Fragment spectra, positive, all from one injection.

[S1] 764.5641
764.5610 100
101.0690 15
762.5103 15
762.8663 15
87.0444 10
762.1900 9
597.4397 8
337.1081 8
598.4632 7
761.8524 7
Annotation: Best ion formula, uncertain: C42H79NNaO9+. This ion alone may not settle the call. Eluted at 547 s.

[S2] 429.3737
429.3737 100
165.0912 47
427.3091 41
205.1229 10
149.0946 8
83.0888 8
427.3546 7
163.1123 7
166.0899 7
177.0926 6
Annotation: Composition C29H49O2+; not identified further. Eluted at 545 s.

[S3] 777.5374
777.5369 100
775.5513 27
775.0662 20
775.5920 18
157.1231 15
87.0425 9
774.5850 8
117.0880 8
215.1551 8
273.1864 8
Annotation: By mass alone: 157.1231 C9H17O2+. No formula scored well. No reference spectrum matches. Eluted at 555 s.

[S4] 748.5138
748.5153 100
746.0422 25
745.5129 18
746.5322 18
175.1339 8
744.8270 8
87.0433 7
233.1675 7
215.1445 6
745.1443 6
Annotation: By mass alone: 87.0433 C4H7O2+. No formula scored well. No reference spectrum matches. Eluted at 544 s.

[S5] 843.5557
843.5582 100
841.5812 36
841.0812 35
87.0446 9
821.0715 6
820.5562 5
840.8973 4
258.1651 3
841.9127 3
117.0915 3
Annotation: By mass alone: 117.0915 C6H13O2+, 87.0446 C4H7O2+. No formula scored well. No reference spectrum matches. Eluted at 552 s.

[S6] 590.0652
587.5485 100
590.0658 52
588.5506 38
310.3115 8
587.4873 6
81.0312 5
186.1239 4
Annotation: Reads as inorganic or metal-containing ion. This scan alone may not settle the call. Eluted at 546 s.

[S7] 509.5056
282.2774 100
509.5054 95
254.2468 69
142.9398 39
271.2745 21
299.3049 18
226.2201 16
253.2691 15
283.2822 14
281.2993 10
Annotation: Composition C32H65N2O2+; not identified further. This scan alone may not settle the call. Eluted at 580 s.

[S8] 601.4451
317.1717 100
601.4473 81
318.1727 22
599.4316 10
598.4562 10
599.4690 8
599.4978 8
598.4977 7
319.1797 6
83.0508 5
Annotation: Best ion formula, uncertain: C37H61O6+. Eluted at 547 s.

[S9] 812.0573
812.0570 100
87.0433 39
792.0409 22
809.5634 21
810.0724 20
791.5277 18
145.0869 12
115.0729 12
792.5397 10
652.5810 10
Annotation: By mass alone: 145.0869 C7H13O3+, 87.0433 C4H7O2+. No formula scored well. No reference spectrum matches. Eluted at 541 s.

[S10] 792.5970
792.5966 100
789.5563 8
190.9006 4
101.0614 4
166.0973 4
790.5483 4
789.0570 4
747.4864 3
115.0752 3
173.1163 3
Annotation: Best ion formula, uncertain: C44H83NNaO9+. This ion alone may not settle the call. Eluted at 575 s.

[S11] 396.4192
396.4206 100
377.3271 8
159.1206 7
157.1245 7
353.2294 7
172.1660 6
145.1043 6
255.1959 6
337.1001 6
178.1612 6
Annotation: Best ion formula, uncertain: C26H54NO+. This scan alone may not settle the call. Eluted at 563 s.

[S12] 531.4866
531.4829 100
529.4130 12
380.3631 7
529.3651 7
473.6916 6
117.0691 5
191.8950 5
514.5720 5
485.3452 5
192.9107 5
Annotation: Composition C32H64N2NaO2+; not identified further. This ion alone may not settle the call. Eluted at 582 s.

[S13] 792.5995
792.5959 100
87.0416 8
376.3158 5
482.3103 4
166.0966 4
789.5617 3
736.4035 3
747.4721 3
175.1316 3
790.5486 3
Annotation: Best ion formula, uncertain: C44H83NNaO9+. This ion alone may not settle the call. Eluted at 574 s.

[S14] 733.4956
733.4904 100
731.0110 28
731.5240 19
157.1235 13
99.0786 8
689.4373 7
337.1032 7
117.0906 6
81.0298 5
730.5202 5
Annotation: No formula scored well. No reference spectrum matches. Eluted at 547 s.

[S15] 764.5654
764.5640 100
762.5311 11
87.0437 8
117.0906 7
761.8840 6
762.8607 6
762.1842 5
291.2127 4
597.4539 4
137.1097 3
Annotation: Best ion formula, uncertain: C42H79NNaO9+. This ion alone may not settle the call. Eluted at 546 s.

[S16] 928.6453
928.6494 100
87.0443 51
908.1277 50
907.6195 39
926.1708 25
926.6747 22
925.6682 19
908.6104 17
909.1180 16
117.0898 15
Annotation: By mass alone: 87.0443 C4H7O2+. No formula scored well. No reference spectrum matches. Eluted at 580 s.

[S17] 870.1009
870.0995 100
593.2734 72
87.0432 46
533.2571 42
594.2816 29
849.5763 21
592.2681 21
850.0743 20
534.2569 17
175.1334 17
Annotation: By mass alone: 87.0432 C4H7O2+. No formula scored well. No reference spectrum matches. Eluted at 561 s.

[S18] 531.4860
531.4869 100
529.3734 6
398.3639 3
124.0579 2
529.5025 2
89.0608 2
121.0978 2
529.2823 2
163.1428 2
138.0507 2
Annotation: Best ion formula, uncertain: C32H64N2NaO2+. This ion alone may not settle the call. Eluted at 581 s.

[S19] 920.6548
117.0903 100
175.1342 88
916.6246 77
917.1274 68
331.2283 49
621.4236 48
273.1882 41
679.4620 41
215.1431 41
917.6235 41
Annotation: No formula scored well. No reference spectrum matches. Eluted at 573 s.

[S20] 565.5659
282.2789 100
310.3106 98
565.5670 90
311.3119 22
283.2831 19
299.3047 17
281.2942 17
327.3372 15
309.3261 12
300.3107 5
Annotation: [M+H]+ of C36H72N2O2; probably N-[2-(hexadecanoylamino)ethyl]octadecanamide, CCCCCCCCCCCCCCCCCC(=O)NCCNC(=O)CCCCCCCCCCCCCCC or a near isomer. Class: Fatty Acyls. Eluted at 544 s.
Annotated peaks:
  281.2942: C18H37N2+
  282.2789: C18H36NO+
  299.3047: C18H39N2O+
  309.3261: C20H41N2+
  310.3106: C20H40NO+
  327.3372: C20H43N2O+
  565.5670: C36H73N2O2+ precursor
Structure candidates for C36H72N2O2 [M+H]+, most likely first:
  N-[2-(hexadecanoylamino)ethyl]octadecanamide, CCCCCCCCCCCCCCCCCC(=O)NCCNC(=O)CCCCCCCCCCCCCCC 0.73
  other 0.27

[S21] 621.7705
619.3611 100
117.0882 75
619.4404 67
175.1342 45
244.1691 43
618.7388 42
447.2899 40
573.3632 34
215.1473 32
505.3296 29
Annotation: No formula scored well. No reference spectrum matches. Eluted at 573 s.

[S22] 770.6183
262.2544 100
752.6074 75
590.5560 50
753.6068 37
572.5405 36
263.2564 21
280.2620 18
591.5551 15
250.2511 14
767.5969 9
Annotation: C44H84NO9+; most likely C44H83NO9 as [M+H]+. No structure assigned. This scan alone may not settle the call. Eluted at 579 s.
Annotated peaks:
  262.2544: C18H32N+
  280.2620: C18H34NO+
  572.5405: C38H70NO2+
  752.6074: C44H82NO8+ loss of H2O

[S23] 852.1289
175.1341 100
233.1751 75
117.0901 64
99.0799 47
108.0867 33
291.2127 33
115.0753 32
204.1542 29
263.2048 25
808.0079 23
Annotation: No formula scored well. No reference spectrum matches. Eluted at 547 s.

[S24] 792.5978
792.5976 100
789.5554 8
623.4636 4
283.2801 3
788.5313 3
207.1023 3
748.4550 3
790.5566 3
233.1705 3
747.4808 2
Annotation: Best ion formula, uncertain: C44H83NNaO9+. This ion alone may not settle the call. Eluted at 580 s.

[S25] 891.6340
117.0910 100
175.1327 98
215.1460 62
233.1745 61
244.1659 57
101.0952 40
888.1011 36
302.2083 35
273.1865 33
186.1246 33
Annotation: No formula scored well. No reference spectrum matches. Eluted at 559 s.

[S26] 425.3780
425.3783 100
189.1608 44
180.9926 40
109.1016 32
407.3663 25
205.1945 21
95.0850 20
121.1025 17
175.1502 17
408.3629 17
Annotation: Composition C30H49O+; not identified further. Eluted at 541 s.

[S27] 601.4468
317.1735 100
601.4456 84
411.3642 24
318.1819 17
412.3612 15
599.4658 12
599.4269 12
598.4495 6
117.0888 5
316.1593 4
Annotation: Best ion formula, uncertain: C37H61O6+. This scan alone may not settle the call. Eluted at 552 s.
Annotated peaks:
  317.1735: C19H25O4+
  318.1819: C19H26O4+•
  411.3642: C29H47O+
  601.4456: C37H61O6+ precursor

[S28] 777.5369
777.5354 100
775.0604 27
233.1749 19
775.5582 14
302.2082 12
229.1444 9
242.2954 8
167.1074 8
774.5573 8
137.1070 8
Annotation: By mass alone: 167.1074 C10H15O2+, 137.1070 C8H13N2+. No formula scored well. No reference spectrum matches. Eluted at 553 s.

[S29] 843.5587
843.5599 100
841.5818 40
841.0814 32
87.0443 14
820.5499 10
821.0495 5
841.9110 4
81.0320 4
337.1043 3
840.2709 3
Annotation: By mass alone: 87.0443 C4H7O2+. No formula scored well. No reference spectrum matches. Eluted at 551 s.

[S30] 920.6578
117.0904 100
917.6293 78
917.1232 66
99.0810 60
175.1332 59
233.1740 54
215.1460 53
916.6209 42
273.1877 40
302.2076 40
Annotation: By mass alone: 99.0810 C6H11O+. No formula scored well. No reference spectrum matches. Eluted at 572 s.

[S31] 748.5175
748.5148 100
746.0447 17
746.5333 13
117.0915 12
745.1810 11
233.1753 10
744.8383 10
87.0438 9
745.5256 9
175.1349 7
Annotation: By mass alone: 117.0915 C6H13O2+, 87.0438 C4H7O2+. No formula scored well. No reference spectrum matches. Eluted at 545 s.

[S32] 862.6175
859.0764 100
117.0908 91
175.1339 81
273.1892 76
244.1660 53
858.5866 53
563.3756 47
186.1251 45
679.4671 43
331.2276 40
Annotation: No formula scored well. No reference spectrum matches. Eluted at 552 s.

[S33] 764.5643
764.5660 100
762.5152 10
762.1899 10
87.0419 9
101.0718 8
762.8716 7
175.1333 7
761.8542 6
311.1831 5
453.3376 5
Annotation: Composition C42H79NNaO9+; not identified further. This ion alone may not settle the call. Eluted at 542 s.

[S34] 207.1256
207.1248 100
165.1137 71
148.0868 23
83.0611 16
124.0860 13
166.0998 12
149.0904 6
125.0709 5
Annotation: C10H15N4O+; most likely C10H14N4O as [M+H]+. No structure assigned. Eluted at 577 s.
Annotated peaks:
  83.0611: C4H7N2+
  124.0860: C6H10N3+ loss of C4H5NO
  125.0709: C6H9N2O+ loss of C4H6N2
  148.0868: C8H10N3+ loss of C2H5NO
  165.1137: C8H13N4+ loss of C2H2O
  207.1248: C10H15N4O+ precursor

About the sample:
Source: Homo sapiens
Mass spectrometer: maXis
Material: feces
Title: Danone fermentation study
